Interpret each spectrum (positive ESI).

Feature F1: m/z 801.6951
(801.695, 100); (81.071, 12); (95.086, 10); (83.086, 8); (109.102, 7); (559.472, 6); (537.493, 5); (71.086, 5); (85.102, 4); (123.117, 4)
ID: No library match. Formula: undetermined. Fragments with one fitting formula: 123.117 C9H15+, 109.102 C8H13+, 95.086 C7H11+, 85.102 C6H13+, 71.086 C5H11+. Retention time: 876 s.

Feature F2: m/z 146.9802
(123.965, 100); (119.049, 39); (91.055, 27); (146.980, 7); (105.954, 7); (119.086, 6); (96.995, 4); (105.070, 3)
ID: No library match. Formula: undetermined. Retention time: 731 s.

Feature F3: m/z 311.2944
(109.102, 100) C8H13+; (237.110, 76); (123.042, 71); (95.086, 61) C7H11+; (123.117, 47) C9H15+; (151.148, 43) C11H19+; (83.086, 39) C6H11+; (81.070, 36) C6H9+; (97.102, 33) C7H13+; (111.117, 29) C8H15+
ID: Likely formula C20H38O2 ([M+H]+, ion C20H39O2+). Retention time: 810 s.

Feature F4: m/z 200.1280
(200.128, 100) C10H18NO3+ precursor; (117.960, 26); (182.118, 17) C10H16NO2+ (loss of H2O); (84.081, 17) C5H10N+; (108.081, 16) C7H10N+ (loss of C3H8O3); (135.970, 16); (126.092, 15) C7H12NO+ (loss of C3H6O2); (154.086, 13) C8H12NO2+ (loss of C2H6O); (76.934, 8); (72.082, 7) C4H10N+
ID: Likely formula C10H17NO3 ([M+H]+, ion C10H18NO3+). Retention time: 775 s.
Chance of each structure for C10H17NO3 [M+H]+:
- Tussilagine, COC(=O)C1C2CCCN2CC1(C)O 0.31
- CCOC(=O)C1CCC2NCCOC21 0.04
- none of these 0.65

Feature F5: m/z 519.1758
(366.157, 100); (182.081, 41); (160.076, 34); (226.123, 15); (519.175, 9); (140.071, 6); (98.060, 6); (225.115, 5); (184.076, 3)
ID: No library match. Formula candidates: C28H27N2O8+ 0.71. The first would be C28H26N2O8 as [M+H]+. If C28H27N2O8+: main product ions: 226.123 C15H16NO+, 182.081 C9H12NO3+, 160.076 C10H10NO+, 140.071 C7H10NO2+, 98.060 C5H8NO+. Retention time: 726 s.

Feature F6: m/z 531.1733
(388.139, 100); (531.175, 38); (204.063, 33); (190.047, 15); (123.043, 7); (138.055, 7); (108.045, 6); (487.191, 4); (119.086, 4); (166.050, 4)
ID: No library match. Formula: undetermined. Fragments with one fitting formula: 138.055 C7H8NO2+, 108.045 C6H6NO+. Retention time: 892 s.

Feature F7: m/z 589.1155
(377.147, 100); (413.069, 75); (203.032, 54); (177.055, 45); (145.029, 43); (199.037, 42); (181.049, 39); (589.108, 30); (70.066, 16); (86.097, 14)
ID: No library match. Formula: undetermined. Fragments with one fitting formula: 86.097 C5H12N+, 70.066 C4H8N+. Possible markers: 70.066 (proline immonium). Retention time: 933 s.

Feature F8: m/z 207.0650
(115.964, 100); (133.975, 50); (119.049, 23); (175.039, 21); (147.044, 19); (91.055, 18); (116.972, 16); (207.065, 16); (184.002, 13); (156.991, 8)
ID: The ion is C11H11O4+. Much of the strong signal is not assigned to this ion. Retention time: 773 s.

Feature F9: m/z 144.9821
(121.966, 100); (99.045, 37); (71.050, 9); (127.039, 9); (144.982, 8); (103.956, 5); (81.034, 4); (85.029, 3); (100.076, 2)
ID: Likely inorganic or metal-containing ion. Retention time: 732 s.

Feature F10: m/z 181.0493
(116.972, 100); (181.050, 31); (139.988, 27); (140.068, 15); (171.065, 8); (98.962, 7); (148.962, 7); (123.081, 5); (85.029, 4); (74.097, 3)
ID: The ion is C9H9O4+. Much of the strong signal is not assigned to this ion. Retention time: 773 s.

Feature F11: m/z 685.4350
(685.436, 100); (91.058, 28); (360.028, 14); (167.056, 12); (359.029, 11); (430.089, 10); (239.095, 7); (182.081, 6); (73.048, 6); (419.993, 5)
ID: Likely siloxane background ion. Retention time: 849 s.

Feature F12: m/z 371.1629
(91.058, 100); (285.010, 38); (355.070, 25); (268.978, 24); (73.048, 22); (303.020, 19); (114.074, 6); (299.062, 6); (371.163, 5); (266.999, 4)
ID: Likely siloxane background ion. Retention time: 827 s.

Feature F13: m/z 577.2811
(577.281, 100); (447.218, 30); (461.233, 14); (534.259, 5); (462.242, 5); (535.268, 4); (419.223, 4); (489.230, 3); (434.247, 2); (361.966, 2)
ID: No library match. Formula candidates: C34H41O8+ 0.12. Retention time: 890 s.

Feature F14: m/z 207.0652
(175.039, 100) C10H7O3+ (loss of CH4O); (119.050, 96) C8H7O+ (loss of C3H4O3); (115.964, 92); (147.044, 82) C9H7O2+ (loss of C2H4O2); (91.055, 71) C7H7+; (207.065, 64) C11H11O4+ precursor; (133.975, 48); (192.042, 25) C10H8O4+•; (116.972, 15); (184.002, 10)
ID: [M+H-H2O]+ of C11H12O5; probably Sinapic acid, COc1cc(C=CC(=O)O)cc(OC)c1O or a near isomer. Retention time: 937 s.
Chance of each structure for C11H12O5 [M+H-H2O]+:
- Sinapic acid, COc1cc(C=CC(=O)O)cc(OC)c1O 0.29
- none of these 0.71

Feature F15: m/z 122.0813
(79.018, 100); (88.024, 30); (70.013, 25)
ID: Ion formula probably C4H12NO3+. Much of the strong signal is not assigned to this ion. Retention time: 947 s.

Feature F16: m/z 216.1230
(216.123, 100) C10H18NO4+ precursor; (198.113, 61) C10H16NO3+ (loss of H2O); (126.092, 37) C7H12NO+ (loss of C3H6O3); (151.939, 34); (70.066, 11) C4H8N+; (71.050, 10) C4H7O+; (170.079, 7); (133.929, 7); (81.034, 6) C5H5O+; (84.081, 5) C5H10N+
ID: Ion formula probably C10H18NO4+. Retention time: 946 s.

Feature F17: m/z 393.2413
(155.010, 100) C3H8O5P+; (98.985, 48) H4O4P+; (309.121, 37); (95.086, 21) C7H11+; (71.086, 17) C5H11+; (81.071, 15) C6H9+; (109.102, 12) C8H13+; (83.086, 12) C6H11+; (291.111, 11); (85.102, 11) C6H13+
ID: The ion is C19H38O6P+. Likely class: Glycerophospholipids. Retention time: 767 s.

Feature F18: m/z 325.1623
(325.162, 100) C15H26NaO6+ precursor; (237.110, 47) C11H18NaO4+ (loss of C4H8O2); (123.042, 41) C5H8NaO2+; (267.121, 17) C12H20NaO5+ (loss of C3H6O); (284.295, 13); (137.058, 12) C6H10NaO2+; (95.086, 12) C7H11+; (80.949, 10); (81.070, 10) C6H9+; (193.085, 10) C9H14NaO3+
ID: Ion formula probably C15H26NaO6+. Retention time: 817 s.
Chance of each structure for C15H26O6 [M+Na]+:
- Tributyrin (C4:0), CCCC(=O)OCC(COC(=O)CCC)OC(=O)CCC 0.26
- none of these 0.74

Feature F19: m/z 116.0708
(70.066, 100) C4H8N+ (loss of CH2O2); (116.071, 25) C5H10NO2+ precursor; (93.037, 17); (74.097, 3); (75.027, 3); (98.072, 3); (72.029, 2)
ID: Tentatively Proline, O=C(O)C1CCCN1 or a related isomer (C5H9NO2, [M+H]+). Retention time: 812 s.
Chance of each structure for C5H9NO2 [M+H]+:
- Proline, O=C(O)C1CCCN1 0.35
- none of these 0.65

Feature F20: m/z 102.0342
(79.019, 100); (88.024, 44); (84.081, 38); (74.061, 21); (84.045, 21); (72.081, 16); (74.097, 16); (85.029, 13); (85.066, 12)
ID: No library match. Formula: undetermined. Retention time: 772 s.

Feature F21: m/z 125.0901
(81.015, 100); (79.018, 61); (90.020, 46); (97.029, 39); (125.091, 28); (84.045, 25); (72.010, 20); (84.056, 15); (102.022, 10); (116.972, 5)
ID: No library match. Formula: undetermined. Retention time: 931 s.

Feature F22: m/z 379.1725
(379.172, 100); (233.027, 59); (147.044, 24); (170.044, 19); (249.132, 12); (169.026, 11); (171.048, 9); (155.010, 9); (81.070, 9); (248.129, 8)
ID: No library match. Formula: undetermined. Fragments with one fitting formula: 81.070 C6H9+. Retention time: 724 s.

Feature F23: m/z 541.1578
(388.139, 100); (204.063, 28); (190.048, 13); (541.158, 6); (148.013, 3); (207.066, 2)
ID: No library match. Formula candidates: C28H26N2NaO8+ 0.42. Retention time: 863 s.

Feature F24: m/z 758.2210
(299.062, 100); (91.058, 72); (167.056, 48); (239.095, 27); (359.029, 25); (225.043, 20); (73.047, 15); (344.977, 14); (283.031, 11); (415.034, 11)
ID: Likely siloxane background ion. Retention time: 852 s.

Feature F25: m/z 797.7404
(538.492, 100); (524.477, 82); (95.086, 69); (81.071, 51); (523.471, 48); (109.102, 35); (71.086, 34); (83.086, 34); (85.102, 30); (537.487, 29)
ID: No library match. Formula: undetermined. Fragments with one fitting formula: 109.102 C8H13+, 95.086 C7H11+, 85.102 C6H13+, 83.086 C6H11+, 81.071 C6H9+, 71.086 C5H11+. Retention time: 910 s.

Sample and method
Mass spectrometer: Q Exactive
Run type: blank
Data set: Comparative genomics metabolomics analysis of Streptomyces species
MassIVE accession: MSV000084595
